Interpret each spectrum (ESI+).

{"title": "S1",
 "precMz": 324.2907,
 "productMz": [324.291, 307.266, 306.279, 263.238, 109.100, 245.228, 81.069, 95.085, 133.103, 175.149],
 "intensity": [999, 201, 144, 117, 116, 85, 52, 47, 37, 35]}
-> Losses from the precursor: H2O to 306.279. Main product ions: 306.279 C20H36NO+, 109.100 C8H13+, 95.085 C7H11+, 81.069 C6H9+. Composition C20H38NO2+; not identified further. tR 5.5 min.

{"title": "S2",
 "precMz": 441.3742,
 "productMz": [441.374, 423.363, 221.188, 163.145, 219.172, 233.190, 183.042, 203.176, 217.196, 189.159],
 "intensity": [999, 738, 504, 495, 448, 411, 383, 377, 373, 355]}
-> Losses from the precursor: H2O to 423.363. Peaks explained: 423.363 C30H47O+, 233.190 C16H25O+, 217.196 C16H25+. Composition C30H49O2+; not identified further. tR 5.6 min.

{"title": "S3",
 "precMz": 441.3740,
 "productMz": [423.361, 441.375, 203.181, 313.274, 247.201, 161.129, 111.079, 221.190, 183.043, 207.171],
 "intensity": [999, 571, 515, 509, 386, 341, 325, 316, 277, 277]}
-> Losses from the precursor: H2O to 423.361. No formula scored well. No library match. tR 5.6 min.

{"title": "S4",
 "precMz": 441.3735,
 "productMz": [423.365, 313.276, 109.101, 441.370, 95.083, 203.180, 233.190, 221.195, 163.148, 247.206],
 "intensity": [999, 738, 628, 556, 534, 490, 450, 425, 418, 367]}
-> Fragments: 233.190 C16H25O+, 203.180 C15H23+, 109.101 C8H13+. Composition C30H49O2+; not identified further. tR 5.7 min.

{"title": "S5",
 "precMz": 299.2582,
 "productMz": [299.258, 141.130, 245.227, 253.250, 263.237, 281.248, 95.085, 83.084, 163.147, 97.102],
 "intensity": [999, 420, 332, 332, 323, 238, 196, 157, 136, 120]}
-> Losses from the precursor: H2O to 281.248, 2 H2O to 263.237, 3 H2O to 245.227. Peaks explained: 281.248 C18H33O2+, 263.237 C18H31O+, 245.227 C18H29+, 97.102 C7H13+, 95.085 C7H11+. Composition C18H35O3+; not identified further. tR 5.7 min.

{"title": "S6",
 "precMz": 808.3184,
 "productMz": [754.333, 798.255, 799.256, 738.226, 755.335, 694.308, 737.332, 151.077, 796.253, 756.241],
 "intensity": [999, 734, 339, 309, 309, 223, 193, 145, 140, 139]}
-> No formula scored well. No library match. tR 6.1 min.

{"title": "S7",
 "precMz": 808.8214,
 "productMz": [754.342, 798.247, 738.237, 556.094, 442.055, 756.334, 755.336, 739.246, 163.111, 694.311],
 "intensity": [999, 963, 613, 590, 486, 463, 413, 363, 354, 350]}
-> No formula scored well. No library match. tR 6.1 min.

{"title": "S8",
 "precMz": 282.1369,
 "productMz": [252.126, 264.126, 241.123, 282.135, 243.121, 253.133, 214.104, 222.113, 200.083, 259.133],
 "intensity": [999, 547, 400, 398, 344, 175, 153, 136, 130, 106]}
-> Losses from the precursor: H2O to 264.126, CH2O to 252.126. Candidate ion formulas, none certain: C14H21ClN3O+ (score 0.44, explains 46%); C13H21N3O2P+ (score 0.10, explains 49%). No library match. tR 6.3 min.

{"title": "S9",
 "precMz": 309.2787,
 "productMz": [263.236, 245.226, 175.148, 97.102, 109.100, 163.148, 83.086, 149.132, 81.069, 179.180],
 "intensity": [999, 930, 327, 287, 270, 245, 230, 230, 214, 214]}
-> Losses from the precursor: C2H6O to 263.236. Main product ions: 263.236 C18H31O+, 245.226 C18H29+. Probably FA 18:2 ethyl ester, C20H36O2, as [M+H]+. (p = 0.76). tR 6.5 min.

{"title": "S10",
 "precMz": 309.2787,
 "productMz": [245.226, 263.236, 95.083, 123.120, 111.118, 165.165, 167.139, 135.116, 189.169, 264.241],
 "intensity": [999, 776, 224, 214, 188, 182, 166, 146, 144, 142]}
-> Losses from the precursor: C2H6O to 263.236. Peaks explained: 263.236 C18H31O+, 245.226 C18H29+, 135.116 C10H15+. A weak lead: FA 18:2 ethyl ester, C20H36O2, [M+H]+. (p = 0.56). tR 6.5 min.

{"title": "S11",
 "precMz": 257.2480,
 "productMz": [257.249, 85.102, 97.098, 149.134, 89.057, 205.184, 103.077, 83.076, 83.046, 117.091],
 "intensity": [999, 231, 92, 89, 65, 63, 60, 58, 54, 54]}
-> By mass alone: 85.102 C6H13+. No formula scored well. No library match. tR 6.9 min.

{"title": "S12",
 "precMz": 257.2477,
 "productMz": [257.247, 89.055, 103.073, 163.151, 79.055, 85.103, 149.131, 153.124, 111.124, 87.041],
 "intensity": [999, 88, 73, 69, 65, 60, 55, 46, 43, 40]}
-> Ion formula probably C16H33O2+. tR 6.9 min.

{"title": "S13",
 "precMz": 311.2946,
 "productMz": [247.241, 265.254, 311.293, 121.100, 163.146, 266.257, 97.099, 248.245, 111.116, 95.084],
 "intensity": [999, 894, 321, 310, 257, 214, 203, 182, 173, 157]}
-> Main product ions: 247.241 C18H31+, 121.100 C9H13+, 111.116 C8H15+. C20H39O2+; most likely C20H38O2 as [M+H]+. No structure assigned. tR 6.9 min.

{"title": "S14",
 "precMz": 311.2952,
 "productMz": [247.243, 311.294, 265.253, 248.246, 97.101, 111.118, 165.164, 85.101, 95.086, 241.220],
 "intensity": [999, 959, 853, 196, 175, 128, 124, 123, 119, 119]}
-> Losses from the precursor: C2H6O to 265.253. C20H39O2+; most likely C20H38O2 as [M+H]+. No structure assigned. A better scan would help confirm this. (p = 0.76). tR 6.9 min.

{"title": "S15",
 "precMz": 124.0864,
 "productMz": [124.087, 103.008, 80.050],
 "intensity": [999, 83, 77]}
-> Composition C6H10N3+; not identified further. A better scan would help confirm this. tR 7.4 min.

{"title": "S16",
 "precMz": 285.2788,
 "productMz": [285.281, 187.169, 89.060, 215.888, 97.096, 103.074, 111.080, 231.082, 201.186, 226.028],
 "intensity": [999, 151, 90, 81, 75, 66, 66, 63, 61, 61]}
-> By mass alone: 89.060 C4H9O2+. Commonly read as 89.060 (polyethylene glycol unit), though other structures fit. No formula scored well. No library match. tR 7.6 min.

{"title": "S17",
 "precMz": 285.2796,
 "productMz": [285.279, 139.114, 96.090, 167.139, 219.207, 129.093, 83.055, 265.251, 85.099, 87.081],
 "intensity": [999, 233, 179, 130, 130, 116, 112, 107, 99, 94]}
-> Composition C18H37O2+; not identified further. A better scan would help confirm this. tR 7.6 min.

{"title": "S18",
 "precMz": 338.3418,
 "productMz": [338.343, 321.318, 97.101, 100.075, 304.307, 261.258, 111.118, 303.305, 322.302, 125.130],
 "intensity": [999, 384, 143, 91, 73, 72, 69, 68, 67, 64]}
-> Losses from the precursor: H2O + NH3 to 303.305. Main product ions: 100.075 C5H10NO+, 97.101 C7H13+. Composition C22H44NO+; not identified further. tR 7.9 min.

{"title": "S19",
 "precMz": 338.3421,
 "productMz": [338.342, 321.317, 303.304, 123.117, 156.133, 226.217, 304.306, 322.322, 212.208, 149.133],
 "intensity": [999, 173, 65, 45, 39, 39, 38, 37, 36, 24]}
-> Losses from the precursor: H2O + NH3 to 303.304. Assigned ions: 303.304 C22H39+, 226.217 C14H28NO+, 123.117 C9H15+. Composition C22H44NO+; not identified further. tR 7.9 min.

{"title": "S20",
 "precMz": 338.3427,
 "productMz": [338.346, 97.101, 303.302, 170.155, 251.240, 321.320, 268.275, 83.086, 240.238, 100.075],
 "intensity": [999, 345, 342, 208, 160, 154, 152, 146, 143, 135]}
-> By mass alone: 97.101 C7H13+, 83.086 C6H11+. No formula scored well. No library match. tR 7.9 min.

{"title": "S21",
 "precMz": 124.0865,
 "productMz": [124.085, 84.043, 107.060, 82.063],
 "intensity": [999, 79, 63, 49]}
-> Losses from the precursor: NH3 to 107.060. C6H10N3+; most likely C6H9N3 as [M+H]+. No structure assigned. tR 8.0 min.

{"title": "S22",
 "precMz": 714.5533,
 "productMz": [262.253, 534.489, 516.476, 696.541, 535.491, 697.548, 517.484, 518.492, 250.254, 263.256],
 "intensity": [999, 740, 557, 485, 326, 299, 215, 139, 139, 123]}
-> Losses from the precursor: H2O to 696.541, C6H12O6 to 534.489. Main product ions: 696.541 C40H74NO8+, 534.489 C34H64NO3+, 516.476 C34H62NO2+, 262.253 C18H32N+. A weak lead: HexCer 34:2;O3, C40H75NO9, [M+H]+. (p = 0.60). tR 8.1 min.

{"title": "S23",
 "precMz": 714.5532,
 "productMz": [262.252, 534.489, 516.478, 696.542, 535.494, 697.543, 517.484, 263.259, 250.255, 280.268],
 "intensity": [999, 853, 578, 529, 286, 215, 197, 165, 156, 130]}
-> Losses from the precursor: H2O to 696.542, C6H12O6 to 534.489. Main product ions: 534.489 C34H64NO3+, 516.478 C34H62NO2+, 262.252 C18H32N+. A weak lead: HexCer 34:2;O3, C40H75NO9, [M+H]+. (p = 0.60). tR 8.1 min.

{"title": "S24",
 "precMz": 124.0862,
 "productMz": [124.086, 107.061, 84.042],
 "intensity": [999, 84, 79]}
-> C6H10N3+; most likely C6H9N3 as [M+H]+. No structure assigned. A better scan would help confirm this. (p = 0.91). tR 8.1 min.
Ranked candidates for C6H9N3 [M+H]+: 2-amino-4,6-dimethylpyrimidine, Cc1cc(C)nc(N)n1 (0.34) | 2,5-dimethylpyrimidin-4-amine, Cc1ncc(C)c(N)n1 (0.16) | none of these (0.50)

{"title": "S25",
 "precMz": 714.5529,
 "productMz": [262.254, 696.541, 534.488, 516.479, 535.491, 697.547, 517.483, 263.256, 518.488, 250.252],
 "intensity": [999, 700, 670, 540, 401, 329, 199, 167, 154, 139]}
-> Losses from the precursor: H2O to 696.541, C6H12O6 to 534.488. Assigned ions: 696.541 C40H74NO8+, 534.488 C34H64NO3+, 516.479 C34H62NO2+, 250.252 C17H32N+. Composition C40H76NO9+; not identified further. (p = 1.00). tR 8.1 min.

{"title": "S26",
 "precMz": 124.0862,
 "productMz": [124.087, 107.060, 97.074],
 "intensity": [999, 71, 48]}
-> Losses from the precursor: NH3 to 107.060, HCN to 97.074. C6H10N3+; most likely C6H9N3 as [M+H]+. No structure assigned. A better scan would help confirm this. (p = 0.85). tR 8.2 min.
Ranked candidates for C6H9N3 [M+H]+: 2,5-dimethylpyrimidin-4-amine, Cc1ncc(C)c(N)n1 (0.21) | 2-amino-4,6-dimethylpyrimidine, Cc1cc(C)nc(N)n1 (0.08) | 2-methyl-5-methylidene-4H-pyrimidin-6-amine, C=C1CN=C(C)N=C1N (0.05) | none of these (0.66)

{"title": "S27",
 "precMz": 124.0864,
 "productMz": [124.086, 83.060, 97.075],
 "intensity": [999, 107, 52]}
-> Losses from the precursor: HCN to 97.075. Composition C6H10N3+; not identified further. A better scan would help confirm this. (p = 0.94). tR 8.3 min.

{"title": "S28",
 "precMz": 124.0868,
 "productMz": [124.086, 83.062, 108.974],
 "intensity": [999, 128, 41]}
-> Composition C6H10N3+; not identified further. A better scan would help confirm this. tR 8.3 min.

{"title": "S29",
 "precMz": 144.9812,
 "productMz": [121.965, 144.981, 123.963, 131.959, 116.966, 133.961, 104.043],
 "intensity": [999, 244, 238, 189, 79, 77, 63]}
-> Likely inorganic or metal-containing ion. (p = 0.80). tR 8.3 min.

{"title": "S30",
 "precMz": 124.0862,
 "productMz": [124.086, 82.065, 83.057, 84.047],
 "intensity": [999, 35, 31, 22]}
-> Ion formula probably C6H10N3+. A better scan would help confirm this. tR 8.3 min.

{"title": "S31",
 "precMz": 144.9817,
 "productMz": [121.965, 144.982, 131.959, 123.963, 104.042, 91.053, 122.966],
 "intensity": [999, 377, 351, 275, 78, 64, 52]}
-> Likely inorganic or metal-containing ion. (p = 0.80). tR 8.4 min.

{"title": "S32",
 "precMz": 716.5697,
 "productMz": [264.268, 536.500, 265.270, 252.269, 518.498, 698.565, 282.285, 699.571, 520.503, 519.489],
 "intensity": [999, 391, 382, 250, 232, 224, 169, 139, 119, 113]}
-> C40H78NO9+; most likely C40H77NO9 as [M+H]+. No structure assigned. A better scan would help confirm this. (p = 0.91). tR 8.4 min.

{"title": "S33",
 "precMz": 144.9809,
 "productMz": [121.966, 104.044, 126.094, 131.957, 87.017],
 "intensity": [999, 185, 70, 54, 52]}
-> Ion formula probably C2H7ClO3P+. A better scan would help confirm this. Some main peaks are unassigned, so the spectrum may be mixed. tR 8.4 min.

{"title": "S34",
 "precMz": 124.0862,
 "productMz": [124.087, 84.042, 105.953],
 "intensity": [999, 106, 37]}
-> Composition C6H10N3+; not identified further. A better scan would help confirm this. tR 8.5 min.

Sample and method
Source: Homo sapiens
Acquired on: maXis
Clinical group: liver cirrhosis
Method: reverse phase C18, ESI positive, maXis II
Material: feces
Extract: methanol-water (1:1)
Study: twin study
Keywords: fecal, NAFLD, twins
Repository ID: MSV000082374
